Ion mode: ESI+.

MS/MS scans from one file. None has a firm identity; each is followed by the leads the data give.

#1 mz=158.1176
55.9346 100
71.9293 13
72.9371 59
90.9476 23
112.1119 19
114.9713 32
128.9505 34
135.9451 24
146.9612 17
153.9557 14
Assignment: Tentative composition C8H16NO2+. The call may need more than this one scan. Much of the strong signal is not assigned to this ion.

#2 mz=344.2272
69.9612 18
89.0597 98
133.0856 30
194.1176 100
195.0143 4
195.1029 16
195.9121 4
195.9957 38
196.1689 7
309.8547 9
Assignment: Tentative composition C14H34NO8+. Much of the strong signal is not assigned to this ion.

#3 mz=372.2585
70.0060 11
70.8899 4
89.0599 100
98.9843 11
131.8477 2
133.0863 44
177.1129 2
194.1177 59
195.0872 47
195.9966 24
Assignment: Low-mass fragments fit 133.0863 C6H13O3+, 89.0599 C4H9O2+. Often a marker: 133.0863 (polyethylene glycol unit), 89.0599 (polyethylene glycol unit); isomers are possible. Formula: undetermined. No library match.

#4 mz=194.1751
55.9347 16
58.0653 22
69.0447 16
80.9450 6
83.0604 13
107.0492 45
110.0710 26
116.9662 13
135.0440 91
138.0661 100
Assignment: Formula: undetermined. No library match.

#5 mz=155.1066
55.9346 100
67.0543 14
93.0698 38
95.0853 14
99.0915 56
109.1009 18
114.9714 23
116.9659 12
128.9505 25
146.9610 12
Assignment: Tentative composition C9H15O2+. The call may need more than this one scan. Much of the strong signal is not assigned to this ion.

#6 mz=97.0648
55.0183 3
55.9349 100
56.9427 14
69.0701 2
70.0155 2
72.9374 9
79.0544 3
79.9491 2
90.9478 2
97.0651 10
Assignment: Tentative composition C6H9O+. The call may need more than this one scan. Much of the strong signal is not assigned to this ion.

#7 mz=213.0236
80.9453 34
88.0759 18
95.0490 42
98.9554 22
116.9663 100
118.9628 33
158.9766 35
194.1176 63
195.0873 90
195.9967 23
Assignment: Precursor loses NH3 to 195.9967. Formula: undetermined. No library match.

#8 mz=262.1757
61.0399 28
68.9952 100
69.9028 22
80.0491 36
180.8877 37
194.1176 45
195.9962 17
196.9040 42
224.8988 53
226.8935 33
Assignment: Low-mass fragments fit 80.0491 C5H6N+. Formula: undetermined. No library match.

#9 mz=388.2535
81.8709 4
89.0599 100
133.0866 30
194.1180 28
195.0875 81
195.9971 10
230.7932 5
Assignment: Tentative composition C16H38NO9+. Confidence 0.72.
Assigned peaks: 89.0599: C4H9O2+ | 133.0866: C6H13O3+ | 194.1180: C11H16NO2+

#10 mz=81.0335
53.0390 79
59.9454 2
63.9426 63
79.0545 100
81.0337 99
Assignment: Tentative composition C5H5O+.

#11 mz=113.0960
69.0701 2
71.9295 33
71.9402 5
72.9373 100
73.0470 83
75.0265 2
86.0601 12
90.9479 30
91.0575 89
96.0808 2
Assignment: Tentative composition C7H13O+. The call may need more than this one scan. Much of the strong signal is not assigned to this ion.

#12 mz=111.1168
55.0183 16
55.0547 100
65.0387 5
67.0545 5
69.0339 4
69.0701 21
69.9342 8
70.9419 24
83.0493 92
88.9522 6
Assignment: Tentative composition C8H15+. The call may need more than this one scan.

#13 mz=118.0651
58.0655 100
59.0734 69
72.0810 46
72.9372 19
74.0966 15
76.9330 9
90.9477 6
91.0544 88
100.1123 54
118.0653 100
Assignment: The ion is C8H8N+.

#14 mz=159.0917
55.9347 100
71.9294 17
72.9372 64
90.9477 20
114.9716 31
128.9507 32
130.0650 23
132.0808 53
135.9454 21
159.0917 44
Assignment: Tentative composition C10H11N2+. Much of the strong signal is not assigned to this ion.

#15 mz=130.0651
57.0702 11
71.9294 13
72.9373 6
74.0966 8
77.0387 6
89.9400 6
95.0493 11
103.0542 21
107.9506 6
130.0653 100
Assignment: The ion is C9H8N+.

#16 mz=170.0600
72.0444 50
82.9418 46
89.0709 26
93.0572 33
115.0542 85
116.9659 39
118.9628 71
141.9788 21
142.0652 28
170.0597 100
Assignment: Ion C11H8NO+, likely [M+H]+ of C11H7NO; structure open.

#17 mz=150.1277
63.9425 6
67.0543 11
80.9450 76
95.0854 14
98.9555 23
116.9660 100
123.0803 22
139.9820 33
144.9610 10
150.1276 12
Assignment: Tentative composition C10H16N+. Much of the strong signal is not assigned to this ion.

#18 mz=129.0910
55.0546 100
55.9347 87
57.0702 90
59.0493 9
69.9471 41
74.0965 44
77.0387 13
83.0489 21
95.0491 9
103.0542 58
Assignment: Ion C7H13O2+, likely [M+H]+ of C7H12O2; structure open.

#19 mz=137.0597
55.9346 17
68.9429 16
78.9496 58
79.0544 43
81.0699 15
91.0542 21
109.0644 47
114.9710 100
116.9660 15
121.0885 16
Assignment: The ion is C8H9O2+. Much of the strong signal is not assigned to this ion.

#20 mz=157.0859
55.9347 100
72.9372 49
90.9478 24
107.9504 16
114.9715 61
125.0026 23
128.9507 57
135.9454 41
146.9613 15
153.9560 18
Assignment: Tentative composition C8H13O3+. Much of the strong signal is not assigned to this ion.

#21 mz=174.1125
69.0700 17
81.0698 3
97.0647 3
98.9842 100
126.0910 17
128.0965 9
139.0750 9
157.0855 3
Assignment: Tentative composition C8H16NO3+. Much of the strong signal is not assigned to this ion.

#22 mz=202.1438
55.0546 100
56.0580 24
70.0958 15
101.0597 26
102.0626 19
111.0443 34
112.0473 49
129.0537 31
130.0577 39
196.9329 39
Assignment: Tentative composition C10H20NO3+. Confidence 0.74.
Assigned peaks: 55.0546: C4H7+ | 101.0597: C5H9O2+ | 111.0443: C6H7O2+ (C4H13NO lost) | 129.0537: C6H9O3+ (C4H11N lost)

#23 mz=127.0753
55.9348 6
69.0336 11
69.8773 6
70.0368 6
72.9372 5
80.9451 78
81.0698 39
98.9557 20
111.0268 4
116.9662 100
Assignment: Ion C7H11O2+, likely [M+H]+ of C7H10O2; structure open. Much of the strong signal is not assigned to this ion.

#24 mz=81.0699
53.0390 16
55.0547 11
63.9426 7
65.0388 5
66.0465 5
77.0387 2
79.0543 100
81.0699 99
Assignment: The ion is C6H9+.

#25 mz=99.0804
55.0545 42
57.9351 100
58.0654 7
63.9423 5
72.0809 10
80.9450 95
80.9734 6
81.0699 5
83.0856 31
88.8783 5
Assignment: Ion C6H11O+, likely [M+H]+ of C6H10O; structure open.

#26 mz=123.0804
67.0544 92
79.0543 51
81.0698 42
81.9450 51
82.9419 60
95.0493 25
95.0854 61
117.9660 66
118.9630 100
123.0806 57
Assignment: Tentative composition C8H11O+.

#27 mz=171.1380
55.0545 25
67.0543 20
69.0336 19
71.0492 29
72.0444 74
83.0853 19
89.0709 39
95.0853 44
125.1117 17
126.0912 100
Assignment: Tentative composition C10H19O2+. The call may need more than this one scan. Much of the strong signal is not assigned to this ion.

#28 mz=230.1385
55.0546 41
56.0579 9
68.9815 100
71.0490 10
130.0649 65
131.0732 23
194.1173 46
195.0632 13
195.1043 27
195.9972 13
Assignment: Tentative composition C11H20NO4+. Confidence 0.74.
Assigned peaks: 55.0546: C4H7+ | 71.0490: C4H7O+ | 130.0649: C9H8N+ | 131.0732: C9H9N+• | 194.1173: C11H16NO2+ (2 H2O lost)

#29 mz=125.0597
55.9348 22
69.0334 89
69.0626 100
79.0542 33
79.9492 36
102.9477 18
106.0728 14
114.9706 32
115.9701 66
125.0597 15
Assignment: Tentative composition C7H9O2+. The call may need more than this one scan. Much of the strong signal is not assigned to this ion.

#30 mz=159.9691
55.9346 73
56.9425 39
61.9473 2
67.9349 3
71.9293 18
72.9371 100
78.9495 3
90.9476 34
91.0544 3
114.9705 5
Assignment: Reads as inorganic or metal-containing ion. Confidence 0.80.

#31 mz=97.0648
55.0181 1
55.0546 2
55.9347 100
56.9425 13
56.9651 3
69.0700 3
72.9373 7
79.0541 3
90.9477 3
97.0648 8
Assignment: Ion C6H9O+, likely [M+H]+ of C6H8O; structure open. Much of the strong signal is not assigned to this ion.

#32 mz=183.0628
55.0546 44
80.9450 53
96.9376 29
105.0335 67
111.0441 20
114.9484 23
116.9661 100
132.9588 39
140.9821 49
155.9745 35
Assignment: Tentative composition C7H12NaO4+. The call may need more than this one scan. Much of the strong signal is not assigned to this ion.

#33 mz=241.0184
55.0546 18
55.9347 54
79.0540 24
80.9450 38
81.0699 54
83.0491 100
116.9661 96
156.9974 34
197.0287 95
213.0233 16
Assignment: Precursor loses CO to 213.0233, CO2 to 197.0287. Low-mass fragments fit 83.0491 C5H7O+, 55.0546 C4H7+. Formula: undetermined. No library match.

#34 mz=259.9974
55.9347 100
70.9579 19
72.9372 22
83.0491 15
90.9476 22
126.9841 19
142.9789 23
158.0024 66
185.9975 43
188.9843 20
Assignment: Reads as iron adduct ion (FeC8H12O6+). Confidence 0.92.
